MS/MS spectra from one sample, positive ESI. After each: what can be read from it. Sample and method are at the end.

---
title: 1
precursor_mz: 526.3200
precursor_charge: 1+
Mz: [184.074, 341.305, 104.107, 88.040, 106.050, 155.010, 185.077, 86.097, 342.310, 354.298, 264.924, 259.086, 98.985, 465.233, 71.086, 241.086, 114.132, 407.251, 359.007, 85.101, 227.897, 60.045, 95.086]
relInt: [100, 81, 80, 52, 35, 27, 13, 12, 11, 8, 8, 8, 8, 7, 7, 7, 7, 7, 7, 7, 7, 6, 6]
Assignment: Fragments with one fitting formula: 106.050 C3H8NO3+, 104.107 C5H14NO+, 95.086 C7H11+, 88.040 C3H6NO2+, 86.097 C5H12N+, 85.101 C6H13+, 71.086 C5H11+, 60.045 C2H6NO+. Eluted at 6.8 min.

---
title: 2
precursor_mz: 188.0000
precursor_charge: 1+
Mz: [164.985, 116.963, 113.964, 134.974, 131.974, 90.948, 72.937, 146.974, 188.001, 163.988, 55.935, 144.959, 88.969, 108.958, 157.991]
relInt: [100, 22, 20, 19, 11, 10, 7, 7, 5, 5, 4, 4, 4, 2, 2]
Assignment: Reads as inorganic or metal-containing ion. Eluted at 6.8 min.

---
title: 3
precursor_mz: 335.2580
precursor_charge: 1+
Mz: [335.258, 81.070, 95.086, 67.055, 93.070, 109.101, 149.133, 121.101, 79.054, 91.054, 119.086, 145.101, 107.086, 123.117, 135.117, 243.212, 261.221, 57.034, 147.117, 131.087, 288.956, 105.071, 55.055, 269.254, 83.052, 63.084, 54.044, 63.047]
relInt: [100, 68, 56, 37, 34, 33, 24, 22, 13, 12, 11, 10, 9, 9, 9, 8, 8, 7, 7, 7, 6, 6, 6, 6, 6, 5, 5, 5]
assignment: ["C21H35O3+ precursor", "C6H9+", "C7H11+", "C5H7+", "C7H9+", "C8H13+", "C11H17+", "C9H13+", "C6H7+", "C7H7+", "C9H11+", "C11H13+", "C8H11+", "C9H15+", "C10H15+", "C18H27+", "C18H29O+", "C3H5O+", "C11H15+", "C10H11+", null, "C8H9+", "C4H7+", null, null, null, null, null]
Assignment: Tentatively the lipid MG 18:3 (C21H36O4, [M+H-H2O]+). Eluted at 6.8 min.

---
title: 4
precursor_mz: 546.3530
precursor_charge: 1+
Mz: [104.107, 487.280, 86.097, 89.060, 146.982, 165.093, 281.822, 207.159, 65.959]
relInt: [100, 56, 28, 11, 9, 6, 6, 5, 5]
assignment: ["C5H14NO+", "C23H45NaO7P+", "C5H12N+", null, "C2H5NaO4P+", null, null, "C10H23O4+", null]
Assignment: Tentatively the lipid LPC 18:0 (C26H54NO7P, [M+Na]+). Eluted at 6.8 min.

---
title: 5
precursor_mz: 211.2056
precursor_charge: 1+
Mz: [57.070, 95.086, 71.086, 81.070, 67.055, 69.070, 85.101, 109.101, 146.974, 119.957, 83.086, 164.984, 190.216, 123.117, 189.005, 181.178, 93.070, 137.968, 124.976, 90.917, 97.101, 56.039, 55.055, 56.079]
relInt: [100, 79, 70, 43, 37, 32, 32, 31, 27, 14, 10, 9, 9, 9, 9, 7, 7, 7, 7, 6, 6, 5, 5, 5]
assignment: ["C4H9+", "C7H11+", "C5H11+", "C6H9+", "C5H7+", "C5H9+", "C6H13+", "C8H13+", null, null, "C6H11+", null, null, "C9H15+", null, null, "C7H9+", null, null, null, "C7H13+", null, "C4H7+", null]
Assignment: [M+H-H2O]+ of C14H28O2; a weak lead is Myristic acid, CCCCCCCCCCCCCC(=O)O or something close to it. Eluted at 6.8 min.
Structure candidates for C14H28O2 [M+H-H2O]+, most likely first: 0.66 Myristic acid, CCCCCCCCCCCCCC(=O)O; 0.08 2-hydroxytetradecan-5-one, CCCCCCCCCC(=O)CCC(C)O; 0.05 1-hydroxytetradecan-4-one, CCCCCCCCCCC(=O)CCCO; 0.21 other

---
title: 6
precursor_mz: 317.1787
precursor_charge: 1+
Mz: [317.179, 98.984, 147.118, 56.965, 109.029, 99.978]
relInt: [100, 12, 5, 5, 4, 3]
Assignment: Tentative composition C17H25N4S+. This scan alone may not settle the call. Eluted at 6.9 min.

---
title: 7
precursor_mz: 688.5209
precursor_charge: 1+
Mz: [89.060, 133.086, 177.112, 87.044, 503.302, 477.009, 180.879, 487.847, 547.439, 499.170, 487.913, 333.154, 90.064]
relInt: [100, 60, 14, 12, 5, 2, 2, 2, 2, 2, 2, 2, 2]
assignment: ["C4H9O2+", "C6H13O3+", "C8H17O4+", "C4H7O2+", null, null, null, null, null, null, null, null, null]
Assignment: C34H74NO12+; most likely C34H70O12 as [M+NH4]+. No structure assigned. Eluted at 6.9 min.
Structure candidates for C34H70O12 [M+NH4]+, most likely first: 0.36 CCCCCCCCCCCCOCCOCCOCCOCCOCCOCCOCCOCCOCCOCCOCCO; 0.04 CCCCCCCCCCC(C)OCCOCCOCCOCCOCCOCCOCCOCCOCCOCCOCCO (in silico); 0.60 other

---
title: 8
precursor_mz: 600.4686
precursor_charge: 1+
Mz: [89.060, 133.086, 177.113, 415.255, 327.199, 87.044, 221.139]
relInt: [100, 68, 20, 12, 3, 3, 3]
assignment: ["C4H9O2+", "C6H13O3+", "C8H17O4+", "C18H39O10+", null, null, null]
Assignment: [M+NH4]+ of C30H62O10; probably Polidocanol, CCCCCCCCCCCCOCCOCCOCCOCCOCCOCCOCCOCCOCCO or a near isomer. Eluted at 6.9 min.
Structure candidates for C30H62O10 [M+NH4]+, most likely first: 0.86 Polidocanol, CCCCCCCCCCCCOCCOCCOCCOCCOCCOCCOCCOCCOCCO; 0.14 other

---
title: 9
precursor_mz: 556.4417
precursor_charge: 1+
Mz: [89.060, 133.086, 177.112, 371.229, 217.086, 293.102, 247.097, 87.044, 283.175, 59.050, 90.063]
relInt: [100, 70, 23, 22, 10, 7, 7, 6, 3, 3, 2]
assignment: ["C4H9O2+", "C6H13O3+", "C8H17O4+", "C16H35O9+", null, null, null, "C4H7O2+", null, null, null]
Assignment: [M+NH4]+ of C28H58O9; probably Octaethylene glycol monododecyl ether, CCCCCCCCCCCCOCCOCCOCCOCCOCCOCCOCCOCCO or a near isomer. Eluted at 6.9 min.
Structure candidates for C28H58O9 [M+NH4]+, most likely first: 0.74 Octaethylene glycol monododecyl ether, CCCCCCCCCCCCOCCOCCOCCOCCOCCOCCOCCOCCO; 0.26 other

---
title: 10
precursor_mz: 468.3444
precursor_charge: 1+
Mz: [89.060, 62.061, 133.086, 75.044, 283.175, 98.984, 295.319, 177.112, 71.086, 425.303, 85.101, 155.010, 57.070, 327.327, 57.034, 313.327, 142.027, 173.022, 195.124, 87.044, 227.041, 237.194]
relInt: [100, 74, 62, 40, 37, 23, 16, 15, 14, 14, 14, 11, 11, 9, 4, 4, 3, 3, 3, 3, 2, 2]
assignment: [null, "C2H8NO+", null, "C3H7O2+", null, "H4O4P+", null, null, "C5H11+", "C21H46O6P+", "C6H13+", "C3H8O5P+", "C4H9+", "C21H43O2+", "C3H5O+", null, null, null, null, null, null, null]
Assignment: Tentatively the lipid LPE O-18:0 (C23H50NO6P, [M+H]+). Eluted at 6.9 min.

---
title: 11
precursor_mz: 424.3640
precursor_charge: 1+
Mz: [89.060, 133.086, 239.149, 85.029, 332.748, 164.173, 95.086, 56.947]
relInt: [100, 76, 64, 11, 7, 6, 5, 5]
assignment: [null, null, "C10H23O6+", "C4H5O2+", null, null, "C7H11+", null]
Assignment: [M+NH4]+ of C22H46O6; probably Laureth-5, CCCCCCCCCCCCOCCOCCOCCOCCOCCO or a near isomer. Eluted at 6.9 min.
Structure candidates for C22H46O6 [M+NH4]+, most likely first: 0.48 Laureth-5, CCCCCCCCCCCCOCCOCCOCCOCCOCCO; 0.17 CCCCCCCCCCC(C)OCCOCCOCCOCCOCCO; 0.09 CCCCCCCCCC(CC)OCCOCCOCCOCCOCCO; 0.04 CCCCCCCC(CCCC)OCCOCCOCCOCCOCCO; 0.22 other

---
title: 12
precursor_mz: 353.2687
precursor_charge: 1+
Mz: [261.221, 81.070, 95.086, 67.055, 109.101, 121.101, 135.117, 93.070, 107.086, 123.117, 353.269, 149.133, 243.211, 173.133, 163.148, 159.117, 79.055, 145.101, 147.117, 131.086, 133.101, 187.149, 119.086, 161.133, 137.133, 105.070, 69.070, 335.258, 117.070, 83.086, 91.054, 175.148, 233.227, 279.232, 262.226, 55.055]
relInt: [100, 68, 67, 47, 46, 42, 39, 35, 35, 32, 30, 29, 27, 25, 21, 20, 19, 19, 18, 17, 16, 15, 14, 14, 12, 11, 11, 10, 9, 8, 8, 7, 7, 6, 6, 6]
assignment: ["C18H29O+", "C6H9+", "C7H11+", "C5H7+", "C8H13+", "C9H13+", "C10H15+", "C7H9+", "C8H11+", "C9H15+", "C21H37O4+ precursor", "C11H17+", "C18H27+", "C13H17+", "C12H19+", "C12H15+", "C6H7+", "C11H13+", "C11H15+", "C10H11+", "C10H13+", "C14H19+", "C9H11+", "C12H17+", "C10H17+", "C8H9+", "C5H9+", "C21H35O3+", "C9H9+", "C6H11+", "C7H7+", "C13H19+", "C17H29+", "C18H31O2+", null, "C4H7+"]
Assignment: Tentatively the lipid MG 18:3 (C21H36O4, [M+H]+). Eluted at 6.9 min.

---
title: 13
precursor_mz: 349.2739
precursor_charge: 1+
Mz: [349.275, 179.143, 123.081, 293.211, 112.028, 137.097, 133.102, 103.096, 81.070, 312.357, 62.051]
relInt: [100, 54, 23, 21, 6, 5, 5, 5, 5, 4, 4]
assignment: ["C22H37O3+ precursor", "C12H19O+", "C8H11O+", "C18H29O3+", null, "C9H13O+", "C10H13+", null, "C6H9+", null, null]
Assignment: C22H37O3+; most likely C22H36O3 as [M+H]+. No structure assigned. Eluted at 6.9 min.
Structure candidates for C22H36O3 [M+H]+, most likely first: 0.38 12,15-Epoxy-13,14-dimethyleicosa-10,12,14-trienoic acid, CCCCCc1oc(C=CCCCCCCCCC(=O)O)c(C)c1C; 0.62 other

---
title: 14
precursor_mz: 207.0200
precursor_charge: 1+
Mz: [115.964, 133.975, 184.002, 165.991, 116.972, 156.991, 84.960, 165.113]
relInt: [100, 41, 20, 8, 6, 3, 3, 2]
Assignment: Reads as inorganic or metal-containing ion. This scan alone may not settle the call. Eluted at 6.9 min.

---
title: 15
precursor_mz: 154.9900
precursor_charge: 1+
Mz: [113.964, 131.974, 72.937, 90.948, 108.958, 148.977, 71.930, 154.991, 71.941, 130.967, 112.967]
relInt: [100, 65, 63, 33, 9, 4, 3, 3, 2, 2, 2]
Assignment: Reads as inorganic or metal-containing ion. Eluted at 7.0 min.

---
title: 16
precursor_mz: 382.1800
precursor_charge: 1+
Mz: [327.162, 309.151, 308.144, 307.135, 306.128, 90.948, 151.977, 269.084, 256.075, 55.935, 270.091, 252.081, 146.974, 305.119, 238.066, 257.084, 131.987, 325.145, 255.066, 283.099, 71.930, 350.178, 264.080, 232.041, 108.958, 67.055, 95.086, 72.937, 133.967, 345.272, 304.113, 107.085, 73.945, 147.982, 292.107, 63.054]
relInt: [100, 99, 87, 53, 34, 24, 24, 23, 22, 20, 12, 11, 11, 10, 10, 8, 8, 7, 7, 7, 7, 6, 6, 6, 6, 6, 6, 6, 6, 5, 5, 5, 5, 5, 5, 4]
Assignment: Probably not a sample metabolite as such: iron adduct ion, FeC16H37NO3Cl+. Eluted at 7.0 min.

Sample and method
Organism or sample type: Mus musculus
Acquired on: Q Exactive
Preparation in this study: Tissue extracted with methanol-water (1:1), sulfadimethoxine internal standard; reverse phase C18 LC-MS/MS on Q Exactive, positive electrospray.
This injection: extract: methanol-water (1:1); material: ileum; method: reverse phase C18, positive ESI, Q Exactive
Study: ABX 3D Mouse Plates 1-16
